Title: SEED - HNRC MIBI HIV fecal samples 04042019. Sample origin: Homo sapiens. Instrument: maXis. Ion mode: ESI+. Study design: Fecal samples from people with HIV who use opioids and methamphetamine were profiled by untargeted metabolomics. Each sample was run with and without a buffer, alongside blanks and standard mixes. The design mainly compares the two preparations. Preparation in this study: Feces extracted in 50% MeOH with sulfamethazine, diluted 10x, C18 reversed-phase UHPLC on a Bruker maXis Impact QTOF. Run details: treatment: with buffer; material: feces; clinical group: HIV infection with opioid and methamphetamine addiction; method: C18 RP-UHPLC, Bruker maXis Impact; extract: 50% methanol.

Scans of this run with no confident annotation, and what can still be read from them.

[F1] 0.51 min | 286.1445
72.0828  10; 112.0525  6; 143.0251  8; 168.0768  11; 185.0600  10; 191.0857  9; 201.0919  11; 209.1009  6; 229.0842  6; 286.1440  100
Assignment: Ion C17H20NO3+, likely [M+H]+ of C17H19NO3; structure open.
Peak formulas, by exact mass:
  185.0600 C12H9O2+ (C5H11NO lost)
  191.0857 C15H11+ (C2H9NO3 lost)
  201.0919 C13H13O2+ (C4H7NO lost)
  286.1440 C17H20NO3+ precursor
Candidates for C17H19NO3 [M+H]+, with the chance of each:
  0.18 CN1CCC23c4c5ccc(O)c4CC1C2C=CC(O)C3O5
  0.07 CN1CCC2Cc3ccc(O)c4c3C13C2C=CC(O)C3O4
  0.06 CN1CCC23c4c5ccc(O)c4OC2C=CC(O)C3C1C5
  0.04 CN1CC23c4c5ccc(O)c4OCC2C(O)C=CC3C1C5
  0.65 none of these

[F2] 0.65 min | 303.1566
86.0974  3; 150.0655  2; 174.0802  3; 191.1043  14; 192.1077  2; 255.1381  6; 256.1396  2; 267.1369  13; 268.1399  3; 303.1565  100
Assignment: Ion C14H19N6O2+, likely [M+H]+ of C14H18N6O2; structure open.
Peak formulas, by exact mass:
  86.0974 C5H12N+
  174.0802 C10H10N2O+•
  191.1043 C8H11N6+ (C6H8O2 lost)
  255.1381 C13H15N6+ (CH4O2 lost)
  267.1369 C14H15N6+ (2 H2O lost)
  303.1565 C14H19N6O2+ precursor
Candidates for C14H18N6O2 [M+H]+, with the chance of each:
  0.31 Nc1nc(NC2CC2)c2ncn(C=C3CC3(CO)CO)c2n1
  0.05 C=CCNc1nc(N)nc2c1ncn2C=C1CC1(CO)CO
  0.64 none of these

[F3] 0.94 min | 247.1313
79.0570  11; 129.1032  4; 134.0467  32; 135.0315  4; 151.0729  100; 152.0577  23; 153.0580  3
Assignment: [M+H]+ of C11H14N6O; best candidate, uncertain: Nc1nc(N)c2ncn(C3C=CC(CO)C3)c2n1.
Peak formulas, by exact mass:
  134.0467 C5H4N5+ (C6H11NO lost)
  135.0315 C5H3N4O+ (C6H12N2 lost)
  152.0577 C5H6N5O+ (C6H9N lost)
Candidates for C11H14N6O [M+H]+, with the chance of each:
  0.61 Nc1nc(N)c2ncn(C3C=CC(CO)C3)c2n1
  0.05 C=C1C(CO)C1Cn1cnc2c(N)nc(N)nc21
  0.03 cyclopent-2-en-1-yl-(2,6-diaminopurin-9-yl)methanol, Nc1nc(N)c2ncn(C(O)C3C=CCC3)c2n1
  0.31 none of these

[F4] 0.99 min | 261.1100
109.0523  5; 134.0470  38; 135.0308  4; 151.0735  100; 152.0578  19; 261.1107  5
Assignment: Ion C11H13N6O2+, likely [M+H]+ of C11H12N6O2; structure open.
Peak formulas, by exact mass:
  109.0523 C4H5N4+ (C7H8N2O2 lost)
  134.0470 C5H4N5+ (C6H9NO2 lost)
  135.0308 C5H3N4O+ (C6H10N2O lost)
  152.0578 C5H6N5O+ (C6H7NO lost)
  261.1107 C11H13N6O2+ precursor
Candidates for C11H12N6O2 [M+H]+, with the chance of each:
  0.19 Nc1nc(N)c2ncn(C3C=CC(C(=O)O)C3)c2n1 (in silico)
  0.81 none of these

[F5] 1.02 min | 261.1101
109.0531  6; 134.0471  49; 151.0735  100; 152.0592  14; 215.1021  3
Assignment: Ion C11H13N6O2+, likely [M+H]+ of C11H12N6O2; structure open.
Peak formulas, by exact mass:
  134.0471 C5H4N5+ (C6H9NO2 lost)
  152.0592 C7H8N2O2+•
Candidates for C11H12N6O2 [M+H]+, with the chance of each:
  0.19 Nc1nc(N)c2ncn(C3C=CC(C(=O)O)C3)c2n1 (in silico)
  0.81 none of these

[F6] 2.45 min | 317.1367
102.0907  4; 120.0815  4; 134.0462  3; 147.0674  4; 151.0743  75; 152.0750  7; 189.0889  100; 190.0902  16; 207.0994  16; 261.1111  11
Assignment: Formula: undetermined. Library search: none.

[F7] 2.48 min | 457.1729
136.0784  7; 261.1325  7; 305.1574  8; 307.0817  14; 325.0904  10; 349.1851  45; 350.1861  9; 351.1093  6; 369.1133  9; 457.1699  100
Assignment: Formula: undetermined. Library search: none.

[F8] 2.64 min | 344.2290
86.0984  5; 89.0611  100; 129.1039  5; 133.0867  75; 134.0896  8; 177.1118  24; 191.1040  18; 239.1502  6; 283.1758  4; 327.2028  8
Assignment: Ion formula probably C14H34NO8+. This ion alone may not settle the call.
Peak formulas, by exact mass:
  89.0611 C4H9O2+
  239.1502 C10H23O6+ (C4H11NO2 lost)
  283.1758 C12H27O7+ (C2H7NO lost)
  327.2028 C14H31O8+ (NH3 lost)

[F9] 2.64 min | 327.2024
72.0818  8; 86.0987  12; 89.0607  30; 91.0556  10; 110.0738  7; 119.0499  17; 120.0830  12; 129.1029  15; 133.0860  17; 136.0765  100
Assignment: Small ions: 91.0556 C7H7+, 89.0607 C4H9O2+, 72.0818 C4H10N+. Possible markers: 89.0607 (polyethylene glycol unit). Ranked ion formulas (unconfirmed): C15H27N4O4+ (82% of fragment height). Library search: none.

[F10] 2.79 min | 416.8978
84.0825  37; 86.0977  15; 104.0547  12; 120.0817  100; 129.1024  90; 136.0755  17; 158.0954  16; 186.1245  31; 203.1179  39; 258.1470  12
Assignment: Small ions: 120.0817 C8H10N+, 86.0977 C5H12N+. Possible markers: 120.0817 (phenylalanine immonium), 86.0977 (leucine or isoleucine immonium). Formula: undetermined. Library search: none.

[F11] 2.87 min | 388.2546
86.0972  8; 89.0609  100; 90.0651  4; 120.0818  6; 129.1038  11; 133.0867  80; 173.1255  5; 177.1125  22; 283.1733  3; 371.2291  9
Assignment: [M+NH4]+ of C16H34O9, probably Octaethylene glycol, OCCOCCOCCOCCOCCOCCOCCOCCO.
Peak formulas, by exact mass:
  89.0609 C4H9O2+
  177.1125 C8H17O4+
  371.2291 C16H35O9+ (NH3 lost)
Candidates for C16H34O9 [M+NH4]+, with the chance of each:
  0.88 Octaethylene glycol, OCCOCCOCCOCCOCCOCCOCCOCCO
  0.12 none of these

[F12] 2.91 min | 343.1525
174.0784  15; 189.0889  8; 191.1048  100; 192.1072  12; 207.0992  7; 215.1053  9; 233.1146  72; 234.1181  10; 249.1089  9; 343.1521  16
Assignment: Ion C16H19N6O3+, likely [M+H]+ of C16H18N6O3; structure open.
Peak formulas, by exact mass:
  174.0784 C8H8N5+ (C8H11NO3 lost)
  189.0889 C8H9N6+ (C8H10O3 lost)
  191.1048 C8H11N6+ (C8H8O3 lost)
  207.0992 C8H11N6O+ (C8H8O2 lost)
  215.1053 C10H11N6+ (C6H8O3 lost)
  233.1146 C10H13N6O+ (C6H6O2 lost)
  343.1521 C16H19N6O3+ precursor
Candidates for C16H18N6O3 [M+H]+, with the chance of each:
  0.18 CC(=O)Nc1nc(NC2CC2)c2ncn(C3C=CC(C(=O)O)C3)c2n1 (in silico)
  0.82 none of these

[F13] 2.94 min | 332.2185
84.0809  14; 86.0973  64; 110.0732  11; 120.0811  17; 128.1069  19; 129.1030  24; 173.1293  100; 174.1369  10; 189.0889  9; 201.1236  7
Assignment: [M+H]+ of C15H29N3O5; a weak lead is Ser-Ile-Leu, CCC(C)C(NC(=O)C(N)CO)C(=O)NC(CC(C)C)C(=O)O or something close to it.
Peak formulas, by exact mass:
  84.0809 C5H10N+
  86.0973 C5H12N+
  120.0811 C8H10N+
  128.1069 C7H14NO+
  129.1030 C6H13N2O+
  173.1293 C8H17N2O2+ (C7H13NO3 lost)
  189.0889 C7H13N2O4+ (C8H17NO lost)
  201.1236 C9H17N2O3+ (C6H13NO2 lost)
Candidates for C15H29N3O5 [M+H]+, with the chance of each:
  0.16 Ser-Ile-Ile, CCC(C)C(NC(=O)C(NC(=O)C(N)CO)C(C)CC)C(=O)O
  0.10 Ser-Ile-Leu, CCC(C)C(NC(=O)C(N)CO)C(=O)NC(CC(C)C)C(=O)O
  0.04 Ser-Leu-Leu, CC(C)CC(NC(=O)C(CC(C)C)NC(=O)C(N)CO)C(=O)O
  0.04 Ser-Leu-Ile, CCC(C)C(NC(=O)C(CC(C)C)NC(=O)C(N)CO)C(=O)O
  0.66 none of these

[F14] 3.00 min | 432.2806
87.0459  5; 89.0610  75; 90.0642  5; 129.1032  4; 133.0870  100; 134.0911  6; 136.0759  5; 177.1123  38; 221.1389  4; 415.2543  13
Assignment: [M+NH4]+ of C18H38O10, probably Nonaethylene glycol, OCCOCCOCCOCCOCCOCCOCCOCCOCCO.
Peak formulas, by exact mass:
  89.0610 C4H9O2+
  177.1123 C8H17O4+
  221.1389 C10H21O5+
  415.2543 C18H39O10+ (NH3 lost)
Candidates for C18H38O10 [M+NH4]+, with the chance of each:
  0.87 Nonaethylene glycol, OCCOCCOCCOCCOCCOCCOCCOCCOCCO
  0.13 none of these

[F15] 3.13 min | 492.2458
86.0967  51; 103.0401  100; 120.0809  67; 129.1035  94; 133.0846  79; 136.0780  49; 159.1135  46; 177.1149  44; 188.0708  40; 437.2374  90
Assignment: Ion C23H34N5O7+, likely [M+H]+ of C23H33N5O7; structure open. This scan alone may not settle the call.
Peak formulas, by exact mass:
  86.0967 C5H12N+
  103.0401 C4H7O3+
  120.0809 C8H10N+
  129.1035 C6H13N2O+
  159.1135 C7H15N2O2+
  177.1149 C9H13N4+
  188.0708 C11H10NO2+
Candidates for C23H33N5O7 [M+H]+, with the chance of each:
  0.19 CC(C)C(NC(=O)C(N)CO)C(=O)NC(C(=O)NC(Cc1c[nH]c2ccccc12)C(=O)O)C(C)O (in silico)
  0.81 none of these
